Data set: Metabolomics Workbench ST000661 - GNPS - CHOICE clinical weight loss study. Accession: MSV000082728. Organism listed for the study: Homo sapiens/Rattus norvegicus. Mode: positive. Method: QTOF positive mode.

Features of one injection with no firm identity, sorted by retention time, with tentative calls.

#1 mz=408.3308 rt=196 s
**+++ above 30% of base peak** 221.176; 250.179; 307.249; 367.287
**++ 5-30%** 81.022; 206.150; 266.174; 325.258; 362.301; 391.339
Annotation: Formula candidates: C21H46NO6+ (score 0.16, explains 58%). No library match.

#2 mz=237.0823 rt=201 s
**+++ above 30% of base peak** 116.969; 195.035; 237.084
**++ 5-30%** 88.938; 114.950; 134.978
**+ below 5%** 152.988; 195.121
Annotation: Likely calcium adduct ion: CaC8H21O3S+.

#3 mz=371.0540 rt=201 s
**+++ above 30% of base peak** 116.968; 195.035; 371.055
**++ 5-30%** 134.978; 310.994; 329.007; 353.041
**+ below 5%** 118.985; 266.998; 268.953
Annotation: Reads as metal adduct ion.

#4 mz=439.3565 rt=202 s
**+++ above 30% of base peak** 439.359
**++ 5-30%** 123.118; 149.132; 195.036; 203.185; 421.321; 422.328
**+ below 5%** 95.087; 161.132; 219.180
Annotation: Tentative composition C30H47O2+. This scan alone may not settle the call.

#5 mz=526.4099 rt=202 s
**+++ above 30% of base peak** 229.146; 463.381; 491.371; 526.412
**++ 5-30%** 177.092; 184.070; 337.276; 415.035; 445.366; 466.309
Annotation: Composition C30H56NO6+; not identified further. Class: Glycerolipids. This scan alone may not settle the call.
Annotated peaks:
526.412 precursor
463.381 C29H51O4+
445.366 C29H49O3+
337.276 C21H37O3+
229.146 C15H19NO+•
177.092 C11H13O2+

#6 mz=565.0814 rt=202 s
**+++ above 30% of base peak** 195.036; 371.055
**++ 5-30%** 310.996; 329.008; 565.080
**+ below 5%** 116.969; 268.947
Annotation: Formula candidates: C16H27N2O16P2+ (score 0.21, explains 87%). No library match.

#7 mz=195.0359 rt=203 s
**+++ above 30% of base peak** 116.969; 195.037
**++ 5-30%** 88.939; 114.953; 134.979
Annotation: Reads as inorganic or metal-containing ion.

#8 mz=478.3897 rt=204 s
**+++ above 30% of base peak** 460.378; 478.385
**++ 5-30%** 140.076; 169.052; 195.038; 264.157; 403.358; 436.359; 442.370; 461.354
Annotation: Precursor loses 2 H2O to 442.370. Formula candidates: C29H52NO4+ (score 0.93, explains 58%). Top candidate: [M+H]+ of C29H51NO4. If C29H52NO4+: main product ions: 460.378 C29H50NO3+, 442.370 C29H48NO2+, 403.358 C27H47O2+. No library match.

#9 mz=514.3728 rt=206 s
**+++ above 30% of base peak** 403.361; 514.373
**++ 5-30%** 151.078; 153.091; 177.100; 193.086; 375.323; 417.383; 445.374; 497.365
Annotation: Tentative composition C28H52NO7+.

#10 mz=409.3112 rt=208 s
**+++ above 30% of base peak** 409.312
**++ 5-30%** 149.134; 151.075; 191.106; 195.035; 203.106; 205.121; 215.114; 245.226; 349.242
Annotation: No formula scored well. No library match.

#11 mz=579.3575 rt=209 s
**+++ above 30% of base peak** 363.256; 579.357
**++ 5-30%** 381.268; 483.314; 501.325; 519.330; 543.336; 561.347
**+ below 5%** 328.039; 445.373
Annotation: Formula candidates: C38H47N2O3+ (score 0.39, explains 75%). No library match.

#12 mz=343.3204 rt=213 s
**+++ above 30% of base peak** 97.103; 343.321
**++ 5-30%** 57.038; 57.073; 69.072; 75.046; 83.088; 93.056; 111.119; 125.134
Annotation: Tentative composition C21H43O3+. This scan alone may not settle the call.

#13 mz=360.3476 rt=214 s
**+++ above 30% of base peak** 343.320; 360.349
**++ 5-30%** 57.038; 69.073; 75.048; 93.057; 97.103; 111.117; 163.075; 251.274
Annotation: Formula candidates: C21H46NO3+ (score 0.82, explains 43%). If C21H46NO3+: assigned ions: 343.320 C21H43O3+, 251.274 C18H35+, 111.117 C8H15+. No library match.

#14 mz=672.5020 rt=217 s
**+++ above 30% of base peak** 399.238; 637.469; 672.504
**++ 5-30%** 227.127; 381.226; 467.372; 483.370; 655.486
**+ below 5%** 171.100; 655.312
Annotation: Tentative composition C37H70NO9+.
Annotated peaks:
672.504 precursor
637.469 C37H65O8+
483.370 C28H51O6+
467.372 C28H51O5+
399.238 C21H35O7+

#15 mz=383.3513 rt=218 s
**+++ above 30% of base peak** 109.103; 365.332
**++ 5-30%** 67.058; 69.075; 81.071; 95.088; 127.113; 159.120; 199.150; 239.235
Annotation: Tentative composition C24H47O3+.
